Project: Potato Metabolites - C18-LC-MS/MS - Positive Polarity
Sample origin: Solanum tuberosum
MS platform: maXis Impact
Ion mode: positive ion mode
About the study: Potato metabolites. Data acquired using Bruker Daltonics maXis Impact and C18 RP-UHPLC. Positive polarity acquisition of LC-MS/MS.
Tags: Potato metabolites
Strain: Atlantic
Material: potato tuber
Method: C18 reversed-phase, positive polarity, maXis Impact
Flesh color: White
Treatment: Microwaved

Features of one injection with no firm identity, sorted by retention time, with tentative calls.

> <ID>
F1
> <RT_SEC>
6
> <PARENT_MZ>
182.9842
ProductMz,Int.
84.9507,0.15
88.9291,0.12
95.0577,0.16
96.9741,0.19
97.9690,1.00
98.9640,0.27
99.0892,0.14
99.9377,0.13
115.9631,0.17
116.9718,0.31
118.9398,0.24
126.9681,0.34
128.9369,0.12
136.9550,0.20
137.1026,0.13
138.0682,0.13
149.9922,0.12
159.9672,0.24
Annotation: Likely inorganic or metal-containing ion. This scan alone may not settle the call. Confidence 0.76.

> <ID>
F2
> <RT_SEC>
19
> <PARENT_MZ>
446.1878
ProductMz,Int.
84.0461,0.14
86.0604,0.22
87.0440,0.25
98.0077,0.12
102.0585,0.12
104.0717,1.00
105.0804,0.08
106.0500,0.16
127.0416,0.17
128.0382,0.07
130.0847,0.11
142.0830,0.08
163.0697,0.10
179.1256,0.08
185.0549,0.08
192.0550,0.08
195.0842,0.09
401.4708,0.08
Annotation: By mass alone: 104.0717 C4H10NO2+, 87.0440 C4H7O2+, 86.0604 C4H8NO+.

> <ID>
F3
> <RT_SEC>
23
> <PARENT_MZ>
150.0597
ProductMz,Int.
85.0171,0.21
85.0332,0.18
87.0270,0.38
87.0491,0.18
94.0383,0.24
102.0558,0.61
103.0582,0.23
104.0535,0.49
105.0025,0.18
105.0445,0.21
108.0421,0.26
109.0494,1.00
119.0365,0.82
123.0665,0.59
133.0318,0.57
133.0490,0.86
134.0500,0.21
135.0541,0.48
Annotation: Neutral losses: C2H7N to 105.0025, CH2O2 to 104.0535, CH4S to 102.0558. Ion formula probably C5H12NO2S+. Some main peaks are unassigned, so the spectrum may be mixed.

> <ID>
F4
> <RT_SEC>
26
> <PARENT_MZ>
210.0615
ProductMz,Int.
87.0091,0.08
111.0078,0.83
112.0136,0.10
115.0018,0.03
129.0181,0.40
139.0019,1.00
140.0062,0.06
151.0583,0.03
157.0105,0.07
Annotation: Fragment formulas: 129.0181 C5H5O4+, 111.0078 C5H3O3+. Likely Citric acid, O=C(O)CC(O)(CC(=O)O)C(=O)O (C6H8O7, [M+NH4]+). Confidence 0.78.
Chance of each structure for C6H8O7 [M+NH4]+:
Citric acid, O=C(O)CC(O)(CC(=O)O)C(=O)O (0.78)
other (0.22)

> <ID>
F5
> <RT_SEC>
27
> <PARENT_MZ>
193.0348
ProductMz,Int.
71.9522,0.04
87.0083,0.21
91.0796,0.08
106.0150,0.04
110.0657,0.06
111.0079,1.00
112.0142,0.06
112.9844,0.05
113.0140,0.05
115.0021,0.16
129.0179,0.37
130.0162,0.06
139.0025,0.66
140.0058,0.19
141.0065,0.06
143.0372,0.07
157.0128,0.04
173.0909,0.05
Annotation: Neutral losses: 3 H2O to 139.0025, CH2O2 + H2O to 129.0179. Likely Citric acid, O=C(O)CC(O)(CC(=O)O)C(=O)O (C6H8O7, [M+H]+). Confidence 0.82.
Chance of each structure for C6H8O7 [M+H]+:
Citric acid, O=C(O)CC(O)(CC(=O)O)C(=O)O (0.82)
other (0.18)

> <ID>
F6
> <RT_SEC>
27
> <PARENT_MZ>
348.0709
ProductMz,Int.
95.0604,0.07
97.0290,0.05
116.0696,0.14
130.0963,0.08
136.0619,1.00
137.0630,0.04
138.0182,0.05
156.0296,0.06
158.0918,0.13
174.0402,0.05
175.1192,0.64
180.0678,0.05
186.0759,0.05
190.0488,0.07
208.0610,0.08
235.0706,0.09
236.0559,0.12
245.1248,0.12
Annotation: Likely adenosine 5'-monophosphate, Nc1ncnc2c1ncn2C1OC(COP(=O)(O)O)C(O)C1O or a close isomer (C10H14N5O7P, [M+H]+). Confidence 0.78.
Chance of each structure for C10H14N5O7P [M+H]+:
adenosine 5'-monophosphate, Nc1ncnc2c1ncn2C1OC(COP(=O)(O)O)C(O)C1O (0.14)
2'-Adenylic acid, Nc1ncnc2c1ncn2C1OC(CO)C(O)C1OP(=O)(O)O (0.05)
Nc1ncnc2c1ncn2C1(O)OCC(OCP(=O)(O)O)C1O (0.04)
3'-AMP, Nc1ncnc2c1ncn2C1OC(CO)C(OP(=O)(O)O)C1O (0.03)
other (0.74)

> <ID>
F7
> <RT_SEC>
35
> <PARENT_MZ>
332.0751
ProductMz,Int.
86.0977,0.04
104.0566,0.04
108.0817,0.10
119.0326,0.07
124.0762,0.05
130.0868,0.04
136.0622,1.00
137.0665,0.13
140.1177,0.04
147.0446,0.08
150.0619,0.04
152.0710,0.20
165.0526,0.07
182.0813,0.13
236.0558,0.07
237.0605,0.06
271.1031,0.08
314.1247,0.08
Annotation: Fragment formulas: 152.0710 C8H10NO2+, 108.0817 C7H10N+. Likely Deoxyadenosine monophosphate, Nc1ncnc2c1ncn2C1CC(O)C(COP(=O)(O)O)O1 or a close isomer (C10H14N5O6P, [M+H]+). Confidence 0.88.
Chance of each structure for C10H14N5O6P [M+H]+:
Deoxyadenosine monophosphate, Nc1ncnc2c1ncn2C1CC(O)C(COP(=O)(O)O)O1 (0.48)
Nc1ncnc2c1ncn2C1CC(OP(=O)(O)O)C(CO)O1 (0.05)
other (0.47)

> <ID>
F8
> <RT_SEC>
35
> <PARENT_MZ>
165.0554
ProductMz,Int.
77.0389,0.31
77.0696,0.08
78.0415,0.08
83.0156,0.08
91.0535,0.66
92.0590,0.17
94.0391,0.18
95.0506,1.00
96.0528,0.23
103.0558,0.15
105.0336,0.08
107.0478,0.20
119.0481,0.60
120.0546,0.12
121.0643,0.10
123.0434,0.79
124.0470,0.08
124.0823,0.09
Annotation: Neutral losses: CO2 to 121.0643. Composition C9H9O3+; not identified further. This scan alone may not settle the call. Confidence 0.92.

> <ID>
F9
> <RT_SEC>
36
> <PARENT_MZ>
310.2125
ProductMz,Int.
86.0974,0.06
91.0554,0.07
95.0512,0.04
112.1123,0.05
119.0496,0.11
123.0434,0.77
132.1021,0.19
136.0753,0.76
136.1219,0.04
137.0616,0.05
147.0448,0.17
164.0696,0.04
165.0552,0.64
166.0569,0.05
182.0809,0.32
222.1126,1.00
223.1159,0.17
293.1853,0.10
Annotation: Ion formula probably C16H28N3O3+. Confidence 0.66.
Chance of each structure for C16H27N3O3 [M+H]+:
NCCCNCCCCNC(=O)CCc1ccc(O)c(O)c1 (0.38)
NCCCCNCCCNC(=O)CCc1ccc(O)c(O)c1 (0.13)
other (0.49)

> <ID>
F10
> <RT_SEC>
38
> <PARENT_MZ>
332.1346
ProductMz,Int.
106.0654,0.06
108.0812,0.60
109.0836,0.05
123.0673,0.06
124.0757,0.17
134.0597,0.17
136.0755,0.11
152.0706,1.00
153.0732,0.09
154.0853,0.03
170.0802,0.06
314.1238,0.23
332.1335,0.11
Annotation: Neutral losses: H2O to 314.1238, C6H12O6 to 152.0706. [M+H]+ of C14H21NO8; a weak lead is Pyridoxine + O-Hex, Cc1ncc(COC2OC(CO)C(O)C(O)C2O)c(CO)c1O or something close to it. Class: Pyridines and derivatives. Confidence 0.67.
Chance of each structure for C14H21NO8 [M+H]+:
Pyridoxine + O-Hex, Cc1ncc(COC2OC(CO)C(O)C(O)C2O)c(CO)c1O (0.24)
Cc1ncc(COCC2OC(O)C(O)C(O)C2O)c(CO)c1O (0.06)
Cc1ncc(COC2(CO)OC(CO)C(O)C2O)c(CO)c1O (0.04)
other (0.66)

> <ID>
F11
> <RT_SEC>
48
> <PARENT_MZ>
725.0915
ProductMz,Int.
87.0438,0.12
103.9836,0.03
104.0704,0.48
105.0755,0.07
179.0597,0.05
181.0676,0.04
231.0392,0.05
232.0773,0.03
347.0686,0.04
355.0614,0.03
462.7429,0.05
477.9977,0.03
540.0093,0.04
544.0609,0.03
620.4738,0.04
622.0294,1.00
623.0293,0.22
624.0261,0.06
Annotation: By mass alone: 104.0704 C4H10NO2+, 87.0438 C4H7O2+.

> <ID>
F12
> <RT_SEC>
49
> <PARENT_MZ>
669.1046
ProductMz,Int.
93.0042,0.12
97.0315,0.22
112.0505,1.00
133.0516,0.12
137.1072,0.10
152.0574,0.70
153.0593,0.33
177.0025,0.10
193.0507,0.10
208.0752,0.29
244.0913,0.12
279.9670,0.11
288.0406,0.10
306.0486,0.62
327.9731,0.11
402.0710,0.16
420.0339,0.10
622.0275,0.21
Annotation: Ion formula probably C19H27N8O15P2+. Confidence 0.58.
Chance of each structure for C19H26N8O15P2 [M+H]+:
Nc1ccn(C2OC(COP(=O)(O)OC3C(O)C(COP(=O)(O)O)OC3n3cnc4c(=O)[nH]c(N)nc43)C(O)C2O)c(=O)n1 (0.14)
Nc1ccn(C2OC(COP(=O)(O)O)C(OP(=O)(O)OCC3OC(n4cnc5c(=O)[nH]c(N)nc54)C(O)C3O)C2O)c(=O)n1 (0.09)
Nc1ccn(C2OC(COP(=O)(O)OP(=O)(O)OCC3OC(n4cnc5c(=O)[nH]c(N)nc54)C(O)C3O)C(O)C2O)c(=O)n1 (0.07)
Nc1ccn(C2OC(COP(=O)(O)OC3C(COP(=O)(O)O)OC(n4cnc5c(O)nc(N)nc54)C3O)C(O)C2O)c(=O)n1 (0.06)
Nc1ccn(C2OC(CO)C(OP(=O)(O)OCC3OC(n4cnc5c(=O)[nH]c(N)nc54)C(O)C3OP(=O)(O)O)C2O)c(=O)n1 (0.06)
other (0.58)

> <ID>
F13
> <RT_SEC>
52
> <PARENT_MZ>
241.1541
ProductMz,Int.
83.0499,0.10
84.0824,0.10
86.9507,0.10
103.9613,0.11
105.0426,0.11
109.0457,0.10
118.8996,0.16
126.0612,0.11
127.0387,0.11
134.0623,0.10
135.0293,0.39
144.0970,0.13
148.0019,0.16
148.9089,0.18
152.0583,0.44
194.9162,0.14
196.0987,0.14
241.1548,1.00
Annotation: Ion formula probably C12H21N2O3+.

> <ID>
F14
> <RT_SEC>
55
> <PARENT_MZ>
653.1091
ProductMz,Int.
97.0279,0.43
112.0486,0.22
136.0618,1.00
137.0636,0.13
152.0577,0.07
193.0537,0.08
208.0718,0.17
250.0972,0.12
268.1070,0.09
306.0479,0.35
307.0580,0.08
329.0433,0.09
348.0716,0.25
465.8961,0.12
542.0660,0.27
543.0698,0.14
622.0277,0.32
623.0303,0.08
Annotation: Likely formula C19H26N8O14P2 ([M+H]+, ion C19H27N8O14P2+). Confidence 0.80.
Chance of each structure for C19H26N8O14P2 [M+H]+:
Nc1ccn(C2OC(COP(=O)(O)OC3C(CO)OC(n4cnc5c(N)ncnc54)C3O)C(OP(=O)(O)O)C2O)c(=O)n1 (0.20)
Nc1ccn(C2OC(CO)C(OP(=O)(O)OP(=O)(O)OCC3OC(n4cnc5c(N)ncnc54)C(O)C3O)C2O)c(=O)n1 (0.07)
Nc1ccn(C2OC(COP(=O)(O)OC3C(CO)OC(n4cnc5c(N)ncnc54)C3OP(=O)(O)O)C(O)C2O)c(=O)n1 (0.05)
Nc1ccn(C2OC(COP(=O)(OC3C(CO)OC(n4cnc5c(N)ncnc54)C3O)OP(=O)(O)O)C(O)C2O)c(=O)n1 (0.05)
Nc1ccn(C2OC(COP(=O)(O)O)C(OP(=O)(O)OCC3OC(n4cnc5c(N)ncnc54)C(O)C3O)C2O)c(=O)n1 (in silico) (0.04)
other (0.59)

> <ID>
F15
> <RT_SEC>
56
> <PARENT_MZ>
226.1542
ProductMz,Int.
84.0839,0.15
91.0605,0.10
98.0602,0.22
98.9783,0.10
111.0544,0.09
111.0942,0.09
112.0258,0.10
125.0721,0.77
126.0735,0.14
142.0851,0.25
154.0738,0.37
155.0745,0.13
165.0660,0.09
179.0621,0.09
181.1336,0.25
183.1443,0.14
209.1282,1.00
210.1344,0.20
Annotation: Neutral losses: NH3 to 209.1282, CH3NO to 181.1336. Peaks explained: 209.1282 C11H17N2O2+, 181.1336 C10H17N2O+, 142.0851 C7H12NO2+, 98.0602 C5H8NO+. Ion formula probably C11H20N3O2+. Confidence 0.75.

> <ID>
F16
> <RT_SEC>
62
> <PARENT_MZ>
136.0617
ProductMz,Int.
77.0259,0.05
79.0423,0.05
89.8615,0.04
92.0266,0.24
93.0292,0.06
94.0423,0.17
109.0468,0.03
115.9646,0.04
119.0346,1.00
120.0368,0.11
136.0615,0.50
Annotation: Neutral losses: NH3 to 119.0346. Composition C5H6N5+; not identified further. This scan alone may not settle the call. Confidence 0.96.

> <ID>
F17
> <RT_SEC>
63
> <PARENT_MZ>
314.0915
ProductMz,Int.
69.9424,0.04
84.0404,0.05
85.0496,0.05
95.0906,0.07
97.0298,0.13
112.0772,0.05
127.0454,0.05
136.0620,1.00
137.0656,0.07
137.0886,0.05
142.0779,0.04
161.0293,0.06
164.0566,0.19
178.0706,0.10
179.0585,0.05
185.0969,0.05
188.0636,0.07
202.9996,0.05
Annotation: Assigned ions: 179.0585 C4H11N4O2S+, 164.0566 C6H6N5O+, 136.0620 C5H6N5+. [M+H]+ of C11H15N5O4S; best candidate, uncertain: 5'-Deoxy-5'-(methylsulfinyl)adenosine, C[S+]([O-])CC1OC(n2cnc3c(N)ncnc32)C(O)C1O. Confidence 0.55.
Chance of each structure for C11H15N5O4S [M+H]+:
5'-Deoxy-5'-(methylsulfinyl)adenosine, C[S+]([O-])CC1OC(n2cnc3c(N)ncnc32)C(O)C1O (0.55)
other (0.45)

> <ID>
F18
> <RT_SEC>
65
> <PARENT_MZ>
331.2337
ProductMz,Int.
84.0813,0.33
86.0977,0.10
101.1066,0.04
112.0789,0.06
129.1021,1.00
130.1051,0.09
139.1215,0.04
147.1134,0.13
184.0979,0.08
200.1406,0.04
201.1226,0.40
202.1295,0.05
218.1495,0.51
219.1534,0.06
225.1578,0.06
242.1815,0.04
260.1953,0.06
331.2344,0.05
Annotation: Assigned ions: 218.1495 C9H20N3O3+, 201.1226 C9H17N2O3+, 84.0813 C5H10N+. [M+H]+ of C15H30N4O4; a weak lead is Lys-Leu-Ala, CC(C)CC(NC(=O)C(N)CCCCN)C(=O)NC(C)C(=O)O or something close to it. Confidence 0.51.

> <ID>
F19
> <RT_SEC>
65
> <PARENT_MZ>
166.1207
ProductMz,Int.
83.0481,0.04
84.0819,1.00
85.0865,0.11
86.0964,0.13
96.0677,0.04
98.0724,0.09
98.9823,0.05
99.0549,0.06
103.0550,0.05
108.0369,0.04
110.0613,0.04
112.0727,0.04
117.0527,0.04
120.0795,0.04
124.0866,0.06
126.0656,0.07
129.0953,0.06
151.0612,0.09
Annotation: By mass alone: 86.0964 C5H12N+, 84.0819 C5H10N+. Possible markers: 84.0819 (lysine or pipecolate immonium).

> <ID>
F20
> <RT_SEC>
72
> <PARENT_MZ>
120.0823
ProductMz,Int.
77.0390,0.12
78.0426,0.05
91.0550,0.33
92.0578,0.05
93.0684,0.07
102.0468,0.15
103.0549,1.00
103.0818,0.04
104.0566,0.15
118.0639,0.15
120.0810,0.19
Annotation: Neutral losses: NH3 to 103.0549. By mass alone: 103.0549 C8H7+, 91.0550 C7H7+, 77.0390 C6H5+. Possible markers: 91.0550 (benzyl or tropylium).

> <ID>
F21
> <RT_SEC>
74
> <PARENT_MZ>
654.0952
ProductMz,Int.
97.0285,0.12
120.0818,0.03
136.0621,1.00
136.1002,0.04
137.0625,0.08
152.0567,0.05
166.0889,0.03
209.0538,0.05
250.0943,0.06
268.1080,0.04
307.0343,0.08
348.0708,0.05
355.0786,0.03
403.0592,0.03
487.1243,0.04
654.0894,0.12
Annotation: Assigned ions: 152.0567 C5H6N5O+, 97.0285 C5H5O2+. Likely formula C19H25N7O15P2 ([M+H]+, ion C19H26N7O15P2+). Confidence 0.74.
Chance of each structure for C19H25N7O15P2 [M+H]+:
Nc1ncnc2c1ncn2C1OC(CO)C(OP(=O)(O)OCC2OC(n3ccc(=O)[nH]c3=O)C(O)C2OP(=O)(O)O)C1O (0.20)
Nc1ncnc2c1ncn2C1OC(COP(=O)(O)OP(=O)(O)OCC2OC(n3ccc(=O)[nH]c3=O)C(O)C2O)C(O)C1O (0.09)
Nc1ncnc2c1ncn2C1OC(COP(=O)(O)OC2C(CO)OC(n3ccc(=O)[nH]c3=O)C2OP(=O)(O)O)C(O)C1O (0.06)
Nc1ncnc2c1ncn2C1OC(CO)C(O)C1OP(=O)(OCC1OC(n2ccc(=O)[nH]c2=O)C(O)C1O)OP(=O)(O)O (0.05)
Nc1ncnc2c1ncn2C1OC(COP(=O)(O)C2(O)C(CO)OC(n3ccc(=O)[nH]c3=O)C2OP(=O)(O)O)C(O)C1O (0.05)
other (0.55)

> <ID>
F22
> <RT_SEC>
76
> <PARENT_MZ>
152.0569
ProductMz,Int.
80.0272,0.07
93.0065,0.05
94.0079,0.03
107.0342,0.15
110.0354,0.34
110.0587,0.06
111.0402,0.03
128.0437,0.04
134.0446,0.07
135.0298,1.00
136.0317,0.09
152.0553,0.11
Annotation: Neutral losses: NH3 to 135.0298, CH3NO to 107.0342. Composition C5H6N5O+; not identified further. This scan alone may not settle the call. Confidence 0.98.

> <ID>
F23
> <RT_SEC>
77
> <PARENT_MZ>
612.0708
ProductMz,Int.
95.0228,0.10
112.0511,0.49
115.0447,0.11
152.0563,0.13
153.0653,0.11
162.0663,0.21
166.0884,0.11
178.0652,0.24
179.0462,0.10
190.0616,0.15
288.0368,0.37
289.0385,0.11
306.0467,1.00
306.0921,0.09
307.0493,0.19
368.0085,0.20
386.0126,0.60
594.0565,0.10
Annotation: Neutral losses: H2O to 594.0565. Ion formula probably C18H24N5O15P2+. Confidence 0.66.

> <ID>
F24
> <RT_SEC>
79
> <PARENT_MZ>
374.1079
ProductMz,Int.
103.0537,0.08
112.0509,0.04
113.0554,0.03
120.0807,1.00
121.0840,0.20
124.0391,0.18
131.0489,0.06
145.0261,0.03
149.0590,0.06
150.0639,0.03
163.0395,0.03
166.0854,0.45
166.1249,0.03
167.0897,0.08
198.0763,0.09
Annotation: Ion formula probably C15H20NO10+. This scan alone may not settle the call. Confidence 0.81.

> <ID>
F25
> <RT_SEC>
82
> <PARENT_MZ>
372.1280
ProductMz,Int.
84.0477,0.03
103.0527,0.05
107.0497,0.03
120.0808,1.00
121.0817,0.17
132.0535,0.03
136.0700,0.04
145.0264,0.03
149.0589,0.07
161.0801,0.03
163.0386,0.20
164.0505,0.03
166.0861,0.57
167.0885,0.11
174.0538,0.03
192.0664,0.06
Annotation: Fragment formulas: 166.0861 C9H12NO2+, 163.0386 C9H7O3+, 120.0808 C8H10N+. Likely formula C16H21NO9 ([M+H]+, ion C16H22NO9+). Confidence 0.85.
Chance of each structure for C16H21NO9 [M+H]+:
O=C(NC(Cc1ccccc1)C(=O)O)OC1OC(CO)C(O)C(O)C1O (0.14)
other (0.86)
